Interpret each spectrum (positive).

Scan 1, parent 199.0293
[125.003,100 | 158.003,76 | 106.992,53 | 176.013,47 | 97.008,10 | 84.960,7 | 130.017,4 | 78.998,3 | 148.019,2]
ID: Likely calcium adduct ion: CaC8H7N4+. A better scan would help confirm this. Elutes at 0.6 min.

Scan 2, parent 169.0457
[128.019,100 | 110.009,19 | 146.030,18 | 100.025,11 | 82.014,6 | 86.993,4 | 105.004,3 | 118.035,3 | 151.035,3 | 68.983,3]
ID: Likely magnesium adduct ion: MgC5H9N2O3+. Elutes at 0.6 min.

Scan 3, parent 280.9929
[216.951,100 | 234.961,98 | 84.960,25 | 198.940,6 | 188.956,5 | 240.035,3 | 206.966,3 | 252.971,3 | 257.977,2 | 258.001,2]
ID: Reads as inorganic or metal-containing ion. Elutes at 0.6 min.

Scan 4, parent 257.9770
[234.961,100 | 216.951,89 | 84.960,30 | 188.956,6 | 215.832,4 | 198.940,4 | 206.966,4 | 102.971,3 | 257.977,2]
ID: Reads as inorganic or metal-containing ion. Elutes at 0.6 min.

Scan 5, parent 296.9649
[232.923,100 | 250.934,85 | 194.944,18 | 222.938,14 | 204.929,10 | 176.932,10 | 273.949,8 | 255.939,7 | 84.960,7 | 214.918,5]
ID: Reads as inorganic or metal-containing ion. Elutes at 0.6 min.

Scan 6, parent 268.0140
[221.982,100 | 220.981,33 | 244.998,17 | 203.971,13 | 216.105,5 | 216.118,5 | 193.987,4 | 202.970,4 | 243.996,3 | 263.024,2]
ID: Reads as inorganic or metal-containing ion. Elutes at 0.6 min.

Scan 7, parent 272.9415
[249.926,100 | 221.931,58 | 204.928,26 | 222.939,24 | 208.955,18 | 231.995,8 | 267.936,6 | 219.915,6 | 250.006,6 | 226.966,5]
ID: Reads as inorganic or metal-containing ion. Elutes at 0.6 min.

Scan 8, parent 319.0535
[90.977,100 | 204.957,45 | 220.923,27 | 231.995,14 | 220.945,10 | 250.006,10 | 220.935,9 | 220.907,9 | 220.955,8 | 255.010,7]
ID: Reads as inorganic or metal-containing ion. Elutes at 0.6 min.

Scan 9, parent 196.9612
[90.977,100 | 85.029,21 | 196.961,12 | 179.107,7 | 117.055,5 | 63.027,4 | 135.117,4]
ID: Reads as inorganic or metal-containing ion. A better scan would help confirm this. Elutes at 0.7 min.

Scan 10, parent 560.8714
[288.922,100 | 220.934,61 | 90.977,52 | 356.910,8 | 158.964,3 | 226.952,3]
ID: Reads as inorganic or metal-containing ion. Elutes at 0.7 min.

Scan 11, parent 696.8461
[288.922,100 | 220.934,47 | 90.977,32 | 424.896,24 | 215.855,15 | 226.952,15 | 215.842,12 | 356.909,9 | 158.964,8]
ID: Reads as inorganic or metal-containing ion. Elutes at 0.7 min.

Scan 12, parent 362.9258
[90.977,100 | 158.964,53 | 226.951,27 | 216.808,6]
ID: Reads as inorganic or metal-containing ion. Elutes at 0.7 min.

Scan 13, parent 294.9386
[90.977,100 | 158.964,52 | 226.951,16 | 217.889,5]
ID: Reads as inorganic or metal-containing ion. Elutes at 0.7 min.

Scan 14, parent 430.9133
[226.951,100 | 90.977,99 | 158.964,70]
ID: Likely salt cluster ion: C6H6O12Na7+. Elutes at 0.7 min.

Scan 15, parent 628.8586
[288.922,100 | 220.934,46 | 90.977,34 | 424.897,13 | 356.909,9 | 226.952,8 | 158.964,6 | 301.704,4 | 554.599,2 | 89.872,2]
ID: Reads as inorganic or metal-containing ion. Elutes at 0.7 min.

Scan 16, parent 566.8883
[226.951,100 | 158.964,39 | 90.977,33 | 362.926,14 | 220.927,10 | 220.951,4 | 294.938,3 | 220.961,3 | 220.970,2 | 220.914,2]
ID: Reads as inorganic or metal-containing ion. Elutes at 0.7 min.

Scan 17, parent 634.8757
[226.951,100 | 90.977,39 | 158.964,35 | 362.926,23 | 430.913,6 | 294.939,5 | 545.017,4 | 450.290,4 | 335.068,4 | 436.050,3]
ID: Reads as inorganic or metal-containing ion. Elutes at 0.7 min.

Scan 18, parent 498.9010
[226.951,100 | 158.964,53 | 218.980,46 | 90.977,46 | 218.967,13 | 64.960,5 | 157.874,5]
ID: Likely salt cluster ion: C7H3O10F6Na6+. Elutes at 0.7 min.

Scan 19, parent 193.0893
[131.070,100 C6H11O3+ | 103.039,12 C4H7O3+ | 57.034,11 C3H5O+ | 71.050,9 C4H7O+ | 193.089,6 C8H17O3S+ precursor | 113.060,5 C6H9O2+ | 99.045,5 C5H7O2+ | 161.100,3 | 61.029,3 | 107.960,3]
ID: Ion C8H17O3S+, likely [M]+ of C8H17O3S; structure open. Elutes at 0.7 min.
Candidates for C8H17O3S [M]+, with the chance of each: COC(=O)CC(O)CC[S+](C)C (in silico), p=0.19; none of these, p=0.81

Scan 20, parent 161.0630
[161.063,100 C7H13O2S+ precursor | 99.044,67 C5H7O2+ | 71.050,17 C4H7O+ | 61.011,15 C2H5S+]
ID: Ion formula probably C7H13O2S+. Elutes at 0.7 min.
Candidates for C7H13O2S [M]+, with the chance of each: [(E)-4-methoxy-4-oxobut-2-enyl]-dimethylsulfanium, COC(=O)C=CC[S+](C)C, p=0.10; C=C(C[S+](C)C)C(=O)OC (in silico), p=0.05; CC(=O)C(=O)CC[S+](C)C (in silico), p=0.04; none of these, p=0.81

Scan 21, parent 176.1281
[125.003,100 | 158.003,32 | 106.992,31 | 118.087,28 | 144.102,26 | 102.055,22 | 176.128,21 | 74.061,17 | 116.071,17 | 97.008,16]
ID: Ion formula C8H18NO3+; adduct and structure open. A better scan would help confirm this. Some main peaks are unassigned, so the spectrum may be mixed. Elutes at 0.7 min.

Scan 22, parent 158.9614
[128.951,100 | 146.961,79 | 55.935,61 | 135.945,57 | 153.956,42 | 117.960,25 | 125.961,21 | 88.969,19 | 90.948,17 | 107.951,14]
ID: Reads as inorganic or metal-containing ion. Elutes at 0.8 min.

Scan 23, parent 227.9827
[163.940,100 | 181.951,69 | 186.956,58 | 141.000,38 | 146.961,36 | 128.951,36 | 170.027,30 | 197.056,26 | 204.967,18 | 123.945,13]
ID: Reads as inorganic or metal-containing ion. Elutes at 0.8 min.

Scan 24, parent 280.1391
[280.139,100 C11H22NO7+ precursor | 248.113,62 C10H18NO6+ | 262.129,61 C11H20NO6+ | 230.102,33 C10H16NO5+ | 262.092,26 | 160.097,21 C7H14NO3+ | 212.092,19 C10H14NO4+ | 74.061,14 C3H8NO+ | 84.045,11 C4H6NO+ | 134.060,10 C8H8NO+]
ID: Ion formula probably C11H22NO7+. A better scan would help confirm this. Elutes at 0.8 min.
Candidates for C11H21NO7 [M+H]+, with the chance of each: COC1OC(C)C(NC(=O)C(O)CCO)C(O)C1O, p=0.16; O=CC(NCCCCC(=O)O)C(O)C(O)C(O)CO, p=0.04; COC1C(O)OC(C)C(NC(=O)C(O)CCO)C1O, p=0.04; none of these, p=0.76

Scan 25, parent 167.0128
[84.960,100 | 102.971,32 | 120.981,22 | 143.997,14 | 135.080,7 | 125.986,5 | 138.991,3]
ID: Reads as inorganic or metal-containing ion. Elutes at 0.8 min.

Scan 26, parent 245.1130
[245.113,100 C10H17N2O5+ precursor | 186.100,12 | 230.090,11 C9H14N2O5+• | 209.092,3 C10H13N2O3+ | 72.081,1 C4H10N+ | 199.108,1 C9H15N2O3+ | 227.103,1 C10H15N2O4+ | 197.092,1 C9H13N2O3+ | 170.081,1 C8H12NO3+ from *C1=C(OC)C(=N)CC(O)(CO)C1 | 151.087,1 C8H11N2O+]
ID: [M+H]+ of C10H16N2O5, probably Palythine, COC1=C(NCC(=O)O)CC(O)(CO)CC1=N. Likely class: Carboxylic acids and derivatives. Elutes at 0.8 min.
Candidates for C10H16N2O5 [M+H]+, with the chance of each: Palythine, COC1=C(NCC(=O)O)CC(O)(CO)CC1=N, p=0.79; none of these, p=0.21

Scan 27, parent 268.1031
[268.104,100 C9H18NO8+ precursor | 106.050,68 C3H8NO3+ | 250.092,48 C9H16NO7+ | 232.082,30 C9H14NO6+ | 209.128,24 | 60.045,24 C2H6NO+ | 85.029,13 C4H5O2+ | 102.056,13 C4H8NO2+ | 120.081,12 C8H10N+ | 214.072,11 C9H12NO5+]
ID: Ion formula probably C9H18NO8+. Elutes at 0.8 min.
Candidates for C9H17NO8 [M+H]+, with the chance of each: Neuraminic acid, NC1C(O)CC(O)(C(=O)O)OC1C(O)C(O)CO, p=0.23; O=C(NC1OC(CO)C(O)C(O)C1O)C(O)CO, p=0.05; NC(COCC1OC(O)C(O)C(O)C1O)C(=O)O, p=0.04; N-(1-Deoxy-1-fructosyl)serine, O=C(O)C(CO)NCC1(O)OC(CO)C(O)C1O, p=0.04; none of these, p=0.64

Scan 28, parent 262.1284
[262.128,100 C11H20NO6+ precursor | 244.118,32 C11H18NO5+ | 239.033,24 | 215.857,18 | 134.060,17 C8H8NO+ | 215.870,16 | 212.091,13 C10H14NO4+ | 226.107,10 C11H16NO4+ | 194.081,9 C10H12NO3+ | 184.096,9 C9H14NO3+]
ID: Ion C11H20NO6+, likely [M+H]+ of C11H19NO6; structure open. Elutes at 0.8 min.
Candidates for C11H19NO6 [M+H]+, with the chance of each: Mycosporine serinol, COC1=C(NC(CO)CO)CC(O)(CO)CC1=O, p=0.43; CC(=O)NC1C(O)CC2(CO)COC(CO)C1O2, p=0.04; none of these, p=0.53

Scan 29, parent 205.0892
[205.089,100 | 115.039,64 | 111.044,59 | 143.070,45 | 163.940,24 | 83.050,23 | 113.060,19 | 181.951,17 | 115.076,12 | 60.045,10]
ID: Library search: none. No formula scored well. By mass alone: 143.070 C7H11O3+, 115.076 C6H11O2+, 115.039 C5H7O3+, 113.060 C6H9O2+, 83.050 C5H7O+. Elutes at 0.8 min.

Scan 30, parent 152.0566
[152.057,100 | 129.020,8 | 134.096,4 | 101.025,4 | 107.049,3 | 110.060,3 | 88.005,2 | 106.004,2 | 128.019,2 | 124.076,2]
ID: Ion formula probably C5H6N5O+. Elutes at 0.8 min.

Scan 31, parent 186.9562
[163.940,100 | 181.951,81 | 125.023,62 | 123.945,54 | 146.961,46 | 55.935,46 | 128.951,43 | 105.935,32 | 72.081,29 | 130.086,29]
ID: Reads as inorganic or metal-containing ion. Elutes at 0.8 min.

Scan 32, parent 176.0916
[125.003,100 | 116.071,77 C5H10NO2+ | 144.102,63 | 84.045,62 C4H6NO+ | 144.066,52 C6H10NO3+ | 106.992,37 | 158.003,36 | 176.092,25 C7H14NO4+ precursor | 97.008,16 | 74.061,14 C3H8NO+]
ID: Ion C7H14NO4+, likely [M+H]+ of C7H13NO4; structure open. Likely class: Carboxylic acids and derivatives. Elutes at 0.8 min.
Candidates for C7H13NO4 [M+H]+, with the chance of each: dimethyl 2-aminopentanedioate, COC(=O)CCC(N)C(=O)OC, p=0.39; Poly(gamma-ethyl L-glutamate), CCOC(=O)CCC(N)C(=O)O, p=0.04; none of these, p=0.57

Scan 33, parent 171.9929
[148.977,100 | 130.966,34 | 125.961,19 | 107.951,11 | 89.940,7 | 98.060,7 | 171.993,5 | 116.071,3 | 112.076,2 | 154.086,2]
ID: Reads as inorganic or metal-containing ion. Elutes at 0.8 min.

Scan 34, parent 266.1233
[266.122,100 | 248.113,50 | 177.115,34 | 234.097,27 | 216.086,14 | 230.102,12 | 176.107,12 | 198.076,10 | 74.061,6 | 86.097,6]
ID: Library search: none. No formula scored well. Losses from the precursor: H2O to 248.113, CH4O to 234.097, 2 H2O to 230.102. By mass alone: 86.097 C5H12N+. Elutes at 0.8 min.

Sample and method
Source given for the study: environmental samples
Method: laboratory 8
Material: algae extract 15% in marine DOM
Extract: PPL solid-phase extraction
Project: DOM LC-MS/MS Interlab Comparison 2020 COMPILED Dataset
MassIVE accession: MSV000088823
